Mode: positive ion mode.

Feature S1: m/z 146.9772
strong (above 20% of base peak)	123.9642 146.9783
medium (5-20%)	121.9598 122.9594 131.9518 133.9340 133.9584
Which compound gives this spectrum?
Reads as inorganic or metal-containing ion. (p = 0.80). Retention time: 9.9 min.

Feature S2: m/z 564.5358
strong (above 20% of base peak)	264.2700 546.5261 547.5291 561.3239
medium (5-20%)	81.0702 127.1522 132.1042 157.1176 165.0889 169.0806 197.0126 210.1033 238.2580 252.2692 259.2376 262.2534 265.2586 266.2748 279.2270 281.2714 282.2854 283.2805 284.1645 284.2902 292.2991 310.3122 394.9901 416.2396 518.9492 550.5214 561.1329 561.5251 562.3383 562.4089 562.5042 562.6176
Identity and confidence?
Ion formula C36H70NO3+; adduct and structure open. Retention time: 9.9 min.

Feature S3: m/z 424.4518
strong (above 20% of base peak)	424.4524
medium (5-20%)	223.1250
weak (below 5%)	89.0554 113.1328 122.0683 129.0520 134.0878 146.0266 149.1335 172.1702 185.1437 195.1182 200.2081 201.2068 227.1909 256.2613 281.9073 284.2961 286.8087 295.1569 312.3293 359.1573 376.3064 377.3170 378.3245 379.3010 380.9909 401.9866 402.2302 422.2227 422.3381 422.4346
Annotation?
Best ion formula, uncertain: C28H58NO+. This scan alone may not settle the call. Retention time: 10.0 min.

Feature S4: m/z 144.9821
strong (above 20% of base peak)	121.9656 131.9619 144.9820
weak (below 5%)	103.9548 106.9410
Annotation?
Reads as inorganic or metal-containing ion. (p = 0.80). Retention time: 10.0 min.

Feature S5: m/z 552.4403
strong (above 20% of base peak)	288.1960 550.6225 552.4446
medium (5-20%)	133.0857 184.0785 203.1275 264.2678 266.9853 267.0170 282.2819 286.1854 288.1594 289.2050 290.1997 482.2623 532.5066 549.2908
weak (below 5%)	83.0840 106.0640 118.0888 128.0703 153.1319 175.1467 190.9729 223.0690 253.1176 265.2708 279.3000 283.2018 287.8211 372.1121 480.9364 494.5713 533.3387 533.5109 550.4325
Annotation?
Best ion formula, uncertain: C36H58NO3+. (p = 0.80). Retention time: 10.0 min.
Fragment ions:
m/z 128.0703 C6H10NO2+
m/z 264.2678 C18H34N+
m/z 288.1594 C17H22NO3+
m/z 288.1960 C18H26NO2+
m/z 552.4446 C36H58NO3+ precursor

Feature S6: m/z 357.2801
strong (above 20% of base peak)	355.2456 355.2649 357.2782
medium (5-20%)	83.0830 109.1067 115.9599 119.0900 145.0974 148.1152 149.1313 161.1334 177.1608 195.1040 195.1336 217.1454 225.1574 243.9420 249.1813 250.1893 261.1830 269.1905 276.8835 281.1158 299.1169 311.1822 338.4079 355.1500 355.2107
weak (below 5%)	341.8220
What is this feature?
Ion formula C24H37O2+; adduct and structure open. This scan alone may not settle the call. Retention time: 10.3 min.

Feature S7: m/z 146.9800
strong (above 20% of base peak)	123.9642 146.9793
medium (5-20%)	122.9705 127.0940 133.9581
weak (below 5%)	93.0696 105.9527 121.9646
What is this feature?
Reads as inorganic or metal-containing ion. (p = 0.80). Retention time: 10.3 min.

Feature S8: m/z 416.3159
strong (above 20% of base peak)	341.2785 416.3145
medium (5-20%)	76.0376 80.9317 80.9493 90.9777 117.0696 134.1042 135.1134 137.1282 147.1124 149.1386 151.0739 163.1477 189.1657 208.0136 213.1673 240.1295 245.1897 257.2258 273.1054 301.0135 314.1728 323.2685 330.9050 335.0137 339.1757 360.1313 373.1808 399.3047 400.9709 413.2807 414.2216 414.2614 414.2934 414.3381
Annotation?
Best ion formula, uncertain: C26H42NO3+. Retention time: 10.3 min.

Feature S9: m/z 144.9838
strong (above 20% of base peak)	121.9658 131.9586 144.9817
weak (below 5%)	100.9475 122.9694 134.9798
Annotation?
Reads as inorganic or metal-containing ion. (p = 0.80). Retention time: 10.4 min.

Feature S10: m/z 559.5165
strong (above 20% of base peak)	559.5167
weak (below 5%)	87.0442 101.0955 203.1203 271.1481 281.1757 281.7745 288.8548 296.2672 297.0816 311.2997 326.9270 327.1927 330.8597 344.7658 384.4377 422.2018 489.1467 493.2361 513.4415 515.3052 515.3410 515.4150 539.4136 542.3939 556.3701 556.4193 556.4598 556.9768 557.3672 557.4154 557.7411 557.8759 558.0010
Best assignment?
Best ion formula, uncertain: C34H68N2NaO2+. This ion alone may not settle the call. Retention time: 10.4 min.

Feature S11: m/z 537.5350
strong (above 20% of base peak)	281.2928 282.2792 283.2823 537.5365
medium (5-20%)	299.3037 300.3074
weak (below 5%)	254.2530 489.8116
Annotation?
Likely formula C34H68N2O2 ([M+H]+, ion C34H69N2O2+). This scan alone may not settle the call. (p = 0.93). Retention time: 10.4 min.
Fragment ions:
m/z 282.2792 C18H36NO+
m/z 537.5365 C34H69N2O2+ precursor
Chance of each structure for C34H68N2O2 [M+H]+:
N-[2-(hexadecanoylamino)ethyl]hexadecanamide, CCCCCCCCCCCCCCCC(=O)NCCNC(=O)CCCCCCCCCCCCCCC: 0.45
not listed: 0.55

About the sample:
Organism: Homo sapiens
Acquired on: maXis
Study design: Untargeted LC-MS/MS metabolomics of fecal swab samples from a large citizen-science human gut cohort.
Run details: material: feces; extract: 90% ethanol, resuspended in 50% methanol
Title: AmericanGut3K dataset
